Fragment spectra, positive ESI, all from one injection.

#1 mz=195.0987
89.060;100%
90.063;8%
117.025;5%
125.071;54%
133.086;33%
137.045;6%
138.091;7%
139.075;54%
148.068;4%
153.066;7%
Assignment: Fragments with one fitting formula: 153.066 C7H9N2O2+, 139.075 C8H11O2+, 138.091 C8H12NO+, 133.086 C6H13O3+, 125.071 C6H9N2O+, 89.060 C4H9O2+. Commonly read as 133.086 (polyethylene glycol unit), 89.060 (polyethylene glycol unit), though other structures fit. RT = 126 s

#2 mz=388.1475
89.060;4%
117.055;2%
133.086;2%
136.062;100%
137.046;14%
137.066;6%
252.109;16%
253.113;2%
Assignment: Fragments with one fitting formula: 137.046 C5H5N4O+, 136.062 C5H6N5+. Commonly read as 136.062 (protonated adenine), though other structures fit. Ranked ion formulas (unconfirmed): C15H26N5O3S2+ (score 0.14, explains 91%). RT = 132 s

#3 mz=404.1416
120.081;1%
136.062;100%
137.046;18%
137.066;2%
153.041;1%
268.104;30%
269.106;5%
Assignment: Fragments with one fitting formula: 137.046 C5H5N4O+, 136.062 C5H6N5+. Commonly read as 136.062 (protonated adenine), though other structures fit. Ranked ion formulas (unconfirmed): C14H22N5O9+ (score 0.28, explains 85%). RT = 114 s

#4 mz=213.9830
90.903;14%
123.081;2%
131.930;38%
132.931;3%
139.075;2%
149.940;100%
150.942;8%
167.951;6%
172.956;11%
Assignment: Reads as inorganic or metal-containing ion. Confidence 0.80. RT = 153 s

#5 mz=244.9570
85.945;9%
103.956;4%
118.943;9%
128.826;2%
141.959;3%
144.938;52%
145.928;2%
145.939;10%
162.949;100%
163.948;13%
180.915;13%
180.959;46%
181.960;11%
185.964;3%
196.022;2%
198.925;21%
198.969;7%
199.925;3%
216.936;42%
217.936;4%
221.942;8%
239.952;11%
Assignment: Reads as inorganic or metal-containing ion. Confidence 0.80. RT = 151 s

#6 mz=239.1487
81.070;5% C6H9+
89.060;100% C4H9O2+
97.937;6%
121.101;8% C9H13+
123.080;8% C8H11O+
133.086;31% C6H13O3+
181.075;13%
194.153;6%
Assignment: Likely pentaethylene glycol, OCCOCCOCCOCCOCCO or a close isomer (C10H22O6, [M+H]+). Confidence 0.81. RT = 94 s.
Chance of each structure for C10H22O6 [M+H]+: pentaethylene glycol, OCCOCCOCCOCCOCCO 43%; not listed 57%

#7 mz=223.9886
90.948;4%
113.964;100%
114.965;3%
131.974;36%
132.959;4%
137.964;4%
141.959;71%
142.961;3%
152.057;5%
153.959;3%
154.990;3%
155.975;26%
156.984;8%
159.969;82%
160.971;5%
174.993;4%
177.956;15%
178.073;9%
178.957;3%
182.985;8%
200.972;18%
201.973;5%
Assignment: Reads as inorganic or metal-containing ion. Confidence 0.80. RT = 153 s

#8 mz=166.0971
103.054;1%
107.060;2%
120.081;34%
121.084;5%
124.087;100% C6H10N3+
125.071;9% C6H9N2O+
125.083;2%
125.091;8%
125.107;1%
149.071;2%
166.098;21% C8H12N3O+ (precursor)
Assignment: Likely formula C8H11N3O ([M+H]+, ion C8H12N3O+). Confidence 0.85. RT = 107 s

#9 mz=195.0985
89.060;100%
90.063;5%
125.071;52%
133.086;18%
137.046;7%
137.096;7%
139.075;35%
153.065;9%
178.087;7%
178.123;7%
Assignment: Fragments with one fitting formula: 137.046 C5H5N4O+, 133.086 C6H13O3+, 125.071 C6H9N2O+, 89.060 C4H9O2+. Commonly read as 133.086 (polyethylene glycol unit), 89.060 (polyethylene glycol unit), though other structures fit. RT = 102 s

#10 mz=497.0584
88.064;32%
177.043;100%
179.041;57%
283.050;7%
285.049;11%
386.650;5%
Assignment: Ranked ion formulas (unconfirmed): C22H17N4O6S2+ (score 0.13, explains 93%). RT = 145 s

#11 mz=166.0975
103.054;1%
120.081;31%
121.084;5%
124.087;100% C6H10N3+
125.071;8% C6H9N2O+
125.091;9%
125.107;1%
166.097;20% C8H12N3O+ (precursor)
Assignment: Likely formula C8H11N3O ([M+H]+, ion C8H12N3O+). Confidence 0.85. RT = 128 s

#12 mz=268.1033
117.054;1%
136.062;100% C5H6N5+
137.046;43% C5H5N4O+
137.066;6%
152.057;46% C5H6N5O+
153.041;1%
153.061;1%
209.128;4%
226.942;4%
244.954;3%
268.104;16% C10H14N5O4+ (precursor)
Assignment: Likely Adenosine, Nc1ncnc2c1ncn2C1OC(CO)C(O)C1O or a close isomer (C10H13N5O4, [M+H]+). Confidence 0.80. RT = 152 s.
Chance of each structure for C10H13N5O4 [M+H]+: Adenosine, Nc1ncnc2c1ncn2C1OC(CO)C(O)C1O 20%; not listed 80%

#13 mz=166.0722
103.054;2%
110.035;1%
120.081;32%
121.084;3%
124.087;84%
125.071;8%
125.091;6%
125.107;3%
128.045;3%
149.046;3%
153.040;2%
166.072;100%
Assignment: Ion formula probably C6H8N5O+. RT = 139 s

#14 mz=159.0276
100.076;58%
113.115;4%
114.037;10%
114.092;5%
115.021;3%
119.035;100% C5H3N4+
137.046;5%
159.028;41% C5H4N4NaO+ (precursor)
Assignment: Ion formula probably C5H4N4NaO+. This ion alone may not settle the call. Confidence 0.74. RT = 101 s

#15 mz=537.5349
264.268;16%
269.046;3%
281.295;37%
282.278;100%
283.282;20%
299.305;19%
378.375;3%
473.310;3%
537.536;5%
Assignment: Ion formula probably C34H69N2O2+. The call may need more than this one scan. RT = 105 s

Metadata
Organism or sample type: Homo sapiens
Mass spectrometer: Q Exactive
Aspergillus reads: present
Extract: methanol, then water/methanol 4:1
Treatment: tobramycin
Method: HILIC positive DDA Q Exactive
Material: sputum
Clinical group: cystic fibrosis
Project: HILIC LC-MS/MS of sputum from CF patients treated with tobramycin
Tags: Cystic fibrosis, HILIC, Sputum
Repository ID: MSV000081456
